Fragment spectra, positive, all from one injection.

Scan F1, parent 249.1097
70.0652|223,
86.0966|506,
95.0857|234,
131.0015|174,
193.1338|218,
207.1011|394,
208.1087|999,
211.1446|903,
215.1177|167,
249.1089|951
By mass alone: 95.0857 C7H11+, 86.0966 C5H12N+, 70.0652 C4H8N+. Often a marker: 86.0966 (leucine or isoleucine immonium), 70.0652 (proline immonium); isomers are possible. Observed at 13.9 min.

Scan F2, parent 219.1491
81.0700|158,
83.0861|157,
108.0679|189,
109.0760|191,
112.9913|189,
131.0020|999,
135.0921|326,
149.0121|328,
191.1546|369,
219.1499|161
Best ion formula, uncertain: C13H19N2O+. Observed at 13.9 min.
Peaks:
  219.1499 C13H19N2O+ precursor
  191.1546 C12H19N2+ loss of CO
  135.0921 C8H11N2+ loss of C5H8O
  109.0760 C6H9N2+
  108.0679 C6H8N2+•
  83.0861 C6H11+
  81.0700 C6H9+

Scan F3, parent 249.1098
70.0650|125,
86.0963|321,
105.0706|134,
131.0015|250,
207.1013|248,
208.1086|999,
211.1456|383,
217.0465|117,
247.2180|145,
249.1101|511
By mass alone: 105.0706 C8H9+, 86.0963 C5H12N+, 70.0650 C4H8N+. Often a marker: 86.0963 (leucine or isoleucine immonium); isomers are possible. Observed at 13.9 min.

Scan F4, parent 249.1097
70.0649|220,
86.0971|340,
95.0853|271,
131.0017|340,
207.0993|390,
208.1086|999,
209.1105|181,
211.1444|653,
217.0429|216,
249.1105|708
Mass differences fit C2H2O to 207.0993. By mass alone: 95.0853 C7H11+, 86.0971 C5H12N+, 70.0649 C4H8N+. Often a marker: 86.0971 (leucine or isoleucine immonium), 70.0649 (proline immonium); isomers are possible. Observed at 13.9 min.

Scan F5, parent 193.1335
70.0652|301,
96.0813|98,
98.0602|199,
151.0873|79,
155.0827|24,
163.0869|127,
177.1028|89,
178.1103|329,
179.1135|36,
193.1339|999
Ion C11H17N2O+, likely [M+H]+ of C11H16N2O; structure open. Observed at 14.0 min.
Peaks:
  193.1339 C11H17N2O+ precursor
  178.1103 C10H14N2O+•
  177.1028 C10H13N2O+ loss of CH4
  163.0869 C9H11N2O+ loss of C2H6
  151.0873 C8H11N2O+ loss of C3H6
  98.0602 C5H8NO+ loss of C6H9N
  96.0813 C6H10N+ loss of C5H7NO
  70.0652 C4H8N+

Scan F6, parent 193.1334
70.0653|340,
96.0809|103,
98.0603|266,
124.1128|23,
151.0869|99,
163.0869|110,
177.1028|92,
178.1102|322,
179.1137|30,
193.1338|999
Ion C11H17N2O+, likely [M+H]+ of C11H16N2O; structure open. Observed at 14.0 min.
Peaks:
  193.1338 C11H17N2O+ precursor
  178.1102 C10H14N2O+•
  177.1028 C10H13N2O+ loss of CH4
  163.0869 C9H11N2O+ loss of C2H6
  151.0869 C8H11N2O+ loss of C3H6
  124.1128 C8H14N+ loss of C3H3NO
  98.0603 C5H8NO+ loss of C6H9N
  96.0809 C6H10N+ loss of C5H7NO
  70.0653 C4H8N+

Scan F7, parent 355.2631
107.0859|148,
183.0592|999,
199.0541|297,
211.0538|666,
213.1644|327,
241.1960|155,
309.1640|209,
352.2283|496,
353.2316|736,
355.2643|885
Best ion formula, uncertain: C24H35O2+. Possibly formed in the source. Some main peaks are unassigned, so the spectrum may be mixed. Observed at 14.0 min.

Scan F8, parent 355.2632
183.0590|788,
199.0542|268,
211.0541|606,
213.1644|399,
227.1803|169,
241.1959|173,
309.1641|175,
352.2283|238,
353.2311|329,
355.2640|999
Unassigned. Observed at 14.1 min.

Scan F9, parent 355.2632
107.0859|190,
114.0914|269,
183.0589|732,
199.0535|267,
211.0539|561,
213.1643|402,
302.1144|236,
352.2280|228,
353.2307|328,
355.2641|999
Best ion formula, uncertain: C24H35O2+. Possibly formed in the source. Observed at 14.1 min.
Peaks:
  355.2641 C24H35O2+ precursor
  213.1643 C16H21+
  107.0859 C8H11+

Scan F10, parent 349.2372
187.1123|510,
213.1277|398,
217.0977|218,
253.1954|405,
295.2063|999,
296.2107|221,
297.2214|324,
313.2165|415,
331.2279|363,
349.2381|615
Ion C21H33O4+, likely [M+H]+ of C21H32O4; structure open. Observed at 14.1 min.
Peaks:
  349.2381 C21H33O4+ precursor
  331.2279 C21H31O3+ loss of H2O
  313.2165 C21H29O2+ loss of 2 H2O
  295.2063 C21H27O+ loss of 3 H2O
  253.1954 C19H25+ loss of C2H8O4
  187.1123 C13H15O+
Candidates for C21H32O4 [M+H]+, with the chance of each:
  CC(=O)C1(O)CCC2C3CCC4CC(O)CCC4(C)C3C(=O)CC21C, p=0.32
  CC(=O)C1CC(O)C2C3CC=C4CC(O)CCC4(C)C3C(O)CC12C, p=0.10
  16alpha,17alpha-dihydroxypregnenolone, CC(=O)C1(O)C(O)CC2C3CC=C4CC(O)CCC4(C)C3CCC21C, p=0.08
  CC(=O)C1(OO)CCC2C3CC=C4CC(O)CCC4(C)C3CCC21C, p=0.04
  CC(=O)C1CCC2C3C(=O)CC4CC(O)CCC4(C)C3C(O)CC12C, p=0.04
  not listed, p=0.42

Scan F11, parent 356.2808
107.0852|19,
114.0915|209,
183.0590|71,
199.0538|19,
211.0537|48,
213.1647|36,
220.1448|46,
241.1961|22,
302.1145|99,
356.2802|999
Best ion formula, uncertain: C20H38NO4+. This scan alone may not settle the call. Observed at 14.2 min.

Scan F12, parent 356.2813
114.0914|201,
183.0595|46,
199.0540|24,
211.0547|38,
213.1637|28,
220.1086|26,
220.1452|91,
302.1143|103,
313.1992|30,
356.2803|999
Best ion formula, uncertain: C20H38NO4+. This scan alone may not settle the call. Observed at 14.2 min.

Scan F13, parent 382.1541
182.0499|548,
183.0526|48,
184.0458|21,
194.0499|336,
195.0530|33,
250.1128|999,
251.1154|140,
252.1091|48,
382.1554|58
Likely CSc1nc(NCC=C(C)C)c2ncn(C3OC(CO)C(O)C3O)c2n1 (C16H23N5O4S, [M+H]+). Observed at 14.2 min.
Peaks:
  382.1554 C16H24N5O4S+ precursor
  252.1091 C10H14N5O3+
  250.1128 C11H16N5S+ (piece *n1cnc2c(NCC=C(C)C)nc(SC)nc21)
  194.0499 C7H8N5S+
  182.0499 C6H8N5S+
Candidates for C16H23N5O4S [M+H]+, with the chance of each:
  CSc1nc(NCC=C(C)C)c2ncn(C3OC(CO)C(O)C3O)c2n1, p=0.75
  not listed, p=0.25

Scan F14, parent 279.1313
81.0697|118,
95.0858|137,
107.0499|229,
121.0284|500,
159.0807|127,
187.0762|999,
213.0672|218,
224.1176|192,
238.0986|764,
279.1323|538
By mass alone: 107.0499 C7H7O+, 95.0858 C7H11+, 81.0697 C6H9+. Observed at 14.2 min.

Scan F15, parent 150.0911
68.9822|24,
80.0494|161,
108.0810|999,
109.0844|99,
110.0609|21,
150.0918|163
[M+H]+ of C9H11NO; best candidate, uncertain: 5-acetyl-2,3-dihydro-1H-pyrrolizine, CC(=O)c1ccc2n1CCC2. Observed at 14.2 min.
Peaks:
  150.0918 C9H12NO+ precursor
  108.0810 C7H10N+ loss of C2H2O
  80.0494 C5H6N+ loss of C4H6O
Candidates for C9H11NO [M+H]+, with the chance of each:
  5-acetyl-2,3-dihydro-1H-pyrrolizine, CC(=O)c1ccc2n1CCC2, p=0.51
  not listed, p=0.49

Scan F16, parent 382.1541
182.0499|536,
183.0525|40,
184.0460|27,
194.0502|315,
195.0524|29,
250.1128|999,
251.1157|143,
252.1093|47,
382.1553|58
Likely CSc1nc(NCC=C(C)C)c2ncn(C3OC(CO)C(O)C3O)c2n1 (C16H23N5O4S, [M+H]+). Class: Purine nucleosides. Observed at 14.2 min.
Peaks:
  382.1553 C16H24N5O4S+ precursor
  252.1093 C10H14N5O3+
  250.1128 C11H16N5S+ (piece *n1cnc2c(NCC=C(C)C)nc(SC)nc21)
  194.0502 C7H8N5S+
  182.0499 C6H8N5S+
Candidates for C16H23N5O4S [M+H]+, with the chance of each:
  CSc1nc(NCC=C(C)C)c2ncn(C3OC(CO)C(O)C3O)c2n1, p=0.75
  not listed, p=0.25

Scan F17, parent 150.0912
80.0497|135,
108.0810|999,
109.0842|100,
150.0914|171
[M+H]+ of C9H11NO; best candidate, uncertain: 5-acetyl-2,3-dihydro-1H-pyrrolizine, CC(=O)c1ccc2n1CCC2. Observed at 14.2 min.
Peaks:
  150.0914 C9H12NO+ precursor
  108.0810 C7H10N+ loss of C2H2O
  80.0497 C5H6N+ loss of C4H6O
Candidates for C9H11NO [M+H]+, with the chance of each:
  5-acetyl-2,3-dihydro-1H-pyrrolizine, CC(=O)c1ccc2n1CCC2, p=0.51
  not listed, p=0.49

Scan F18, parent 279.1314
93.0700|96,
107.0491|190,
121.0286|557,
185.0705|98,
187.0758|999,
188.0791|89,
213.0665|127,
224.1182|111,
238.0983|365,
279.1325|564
Best ion formula, uncertain: C12H20N2NaO4+. Another ion of the same compound would help confirm this. Observed at 14.3 min.
Peaks:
  279.1325 C12H20N2NaO4+ precursor
  187.0758 C12H11O2+ loss of H9N2NaO2
  121.0286 C7H5O2+
  107.0491 C7H7O+
  93.0700 C7H9+

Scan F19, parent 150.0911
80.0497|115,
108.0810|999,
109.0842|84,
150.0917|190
[M+H]+ of C9H11NO; best candidate, uncertain: 5-acetyl-2,3-dihydro-1H-pyrrolizine, CC(=O)c1ccc2n1CCC2. Observed at 14.3 min.
Peaks:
  150.0917 C9H12NO+ precursor
  108.0810 C7H10N+ loss of C2H2O
  80.0497 C5H6N+ loss of C4H6O
Candidates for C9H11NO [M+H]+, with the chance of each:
  5-acetyl-2,3-dihydro-1H-pyrrolizine, CC(=O)c1ccc2n1CCC2, p=0.51
  not listed, p=0.49

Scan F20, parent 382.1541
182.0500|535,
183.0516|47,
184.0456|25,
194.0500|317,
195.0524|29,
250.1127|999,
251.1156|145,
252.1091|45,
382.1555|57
Likely CSc1nc(NCC=C(C)C)c2ncn(C3OC(CO)C(O)C3O)c2n1 (C16H23N5O4S, [M+H]+). Class: Purine nucleosides. Observed at 14.3 min.
Peaks:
  382.1555 C16H24N5O4S+ precursor
  252.1091 C10H14N5O3+
  250.1127 C11H16N5S+ (piece *n1cnc2c(NCC=C(C)C)nc(SC)nc21)
  194.0500 C7H8N5S+
  182.0500 C6H8N5S+
Candidates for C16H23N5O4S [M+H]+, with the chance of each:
  CSc1nc(NCC=C(C)C)c2ncn(C3OC(CO)C(O)C3O)c2n1, p=0.75
  not listed, p=0.25

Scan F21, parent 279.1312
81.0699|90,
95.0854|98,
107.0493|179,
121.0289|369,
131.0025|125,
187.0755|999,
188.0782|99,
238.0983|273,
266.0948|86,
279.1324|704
Best ion formula, uncertain: C12H20N2NaO4+. Another ion of the same compound would help confirm this. Observed at 14.3 min.
Peaks:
  279.1324 C12H20N2NaO4+ precursor
  187.0755 C12H11O2+ loss of H9N2NaO2
  121.0289 C7H5O2+
  107.0493 C7H7O+
  95.0854 C7H11+
  81.0699 C6H9+

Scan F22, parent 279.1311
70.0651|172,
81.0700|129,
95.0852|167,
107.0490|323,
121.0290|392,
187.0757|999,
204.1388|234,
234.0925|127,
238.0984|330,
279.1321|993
Best ion formula, uncertain: C12H20N2NaO4+. Another ion of the same compound would help confirm this. Observed at 14.3 min.
Peaks:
  279.1321 C12H20N2NaO4+ precursor
  187.0757 C12H11O2+ loss of H9N2NaO2
  121.0290 C7H5O2+
  107.0490 C7H7O+
  95.0852 C7H11+
  81.0700 C6H9+
  70.0651 C4H8N+

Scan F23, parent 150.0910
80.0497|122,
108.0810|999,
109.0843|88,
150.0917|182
[M+H]+ of C9H11NO; best candidate, uncertain: 5-acetyl-2,3-dihydro-1H-pyrrolizine, CC(=O)c1ccc2n1CCC2. Observed at 14.3 min.
Peaks:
  150.0917 C9H12NO+ precursor
  108.0810 C7H10N+ loss of C2H2O
  80.0497 C5H6N+ loss of C4H6O
Candidates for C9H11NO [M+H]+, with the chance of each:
  5-acetyl-2,3-dihydro-1H-pyrrolizine, CC(=O)c1ccc2n1CCC2, p=0.51
  not listed, p=0.49

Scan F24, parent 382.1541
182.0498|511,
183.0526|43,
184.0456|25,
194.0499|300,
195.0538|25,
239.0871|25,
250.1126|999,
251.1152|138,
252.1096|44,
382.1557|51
Likely CSc1nc(NCC=C(C)C)c2ncn(C3OC(CO)C(O)C3O)c2n1 (C16H23N5O4S, [M+H]+). Class: Purine nucleosides. Observed at 14.3 min.
Peaks:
  382.1557 C16H24N5O4S+ precursor
  252.1096 C10H14N5O3+
  250.1126 C11H16N5S+ (piece *n1cnc2c(NCC=C(C)C)nc(SC)nc21)
  194.0499 C7H8N5S+
  182.0498 C6H8N5S+
Candidates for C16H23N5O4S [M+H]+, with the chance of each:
  CSc1nc(NCC=C(C)C)c2ncn(C3OC(CO)C(O)C3O)c2n1, p=0.75
  not listed, p=0.25

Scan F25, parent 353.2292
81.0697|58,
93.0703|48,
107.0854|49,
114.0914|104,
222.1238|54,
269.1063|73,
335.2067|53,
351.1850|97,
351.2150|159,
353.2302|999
By mass alone: 114.0914 C6H12NO+, 107.0854 C8H11+, 93.0703 C7H9+, 81.0697 C6H9+. Observed at 14.5 min.

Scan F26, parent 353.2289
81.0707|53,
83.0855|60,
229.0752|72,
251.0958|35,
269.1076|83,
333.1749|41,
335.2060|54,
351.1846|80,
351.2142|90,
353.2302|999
By mass alone: 83.0855 C6H11+, 81.0707 C6H9+. Observed at 14.5 min.

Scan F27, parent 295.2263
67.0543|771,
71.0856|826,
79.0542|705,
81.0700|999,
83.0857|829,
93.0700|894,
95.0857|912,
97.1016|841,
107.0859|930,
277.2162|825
Ion C18H31O3+, likely [M+H]+ of C18H30O3; structure open. Class: Fatty Acyls. Observed at 14.6 min.
Peaks:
  277.2162 C18H29O2+ loss of H2O
  107.0859 C8H11+
  97.1016 C7H13+
  95.0857 C7H11+
  93.0700 C7H9+
  83.0857 C6H11+
  81.0700 C6H9+
  79.0542 C6H7+
  71.0856 C5H11+
  67.0543 C5H7+

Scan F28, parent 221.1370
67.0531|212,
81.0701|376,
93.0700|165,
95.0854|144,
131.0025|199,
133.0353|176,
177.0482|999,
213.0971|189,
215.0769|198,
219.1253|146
By mass alone: 95.0854 C7H11+, 93.0700 C7H9+, 81.0701 C6H9+. Observed at 14.7 min.

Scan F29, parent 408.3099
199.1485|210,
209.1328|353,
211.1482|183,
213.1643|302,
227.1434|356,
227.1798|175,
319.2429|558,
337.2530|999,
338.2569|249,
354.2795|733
Ion C24H42NO4+, likely [M+H]+ of C24H41NO4; structure open. Class: Steroids and steroid derivatives. Observed at 14.8 min.
Peaks:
  354.2795 C24H36NO+ loss of 3 H2O
  337.2530 C24H33O+ loss of H9NO3
  319.2429 C24H31+ loss of H11NO4
  213.1643 C16H21+
  211.1482 C16H19+
  209.1328 C16H17+
  199.1485 C15H19+
Candidates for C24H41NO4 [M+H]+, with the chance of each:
  CC(CCC(N)=O)C1CCC2C3C(O)CC4CC(O)CCC4(C)C3CC(O)C12C, p=0.45
  CC(CCC(=O)O)C1CCC2C3C(O)CC4CC(N)CCC4(C)C3CC(O)C12C, p=0.05
  not listed, p=0.50

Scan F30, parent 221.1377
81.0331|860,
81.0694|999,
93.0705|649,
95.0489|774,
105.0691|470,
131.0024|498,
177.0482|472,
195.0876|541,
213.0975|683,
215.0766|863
By mass alone: 93.0705 C7H9+. Observed at 14.8 min.

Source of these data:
Acquired on: maXis
Preparation in this study: Cultures grown in DMBgly, KsB, MM9 or R4 media; extracts analysed by LC-MS/MS on a maXis qTOF.
Medium: KsB
Run type: medium control
Dataset: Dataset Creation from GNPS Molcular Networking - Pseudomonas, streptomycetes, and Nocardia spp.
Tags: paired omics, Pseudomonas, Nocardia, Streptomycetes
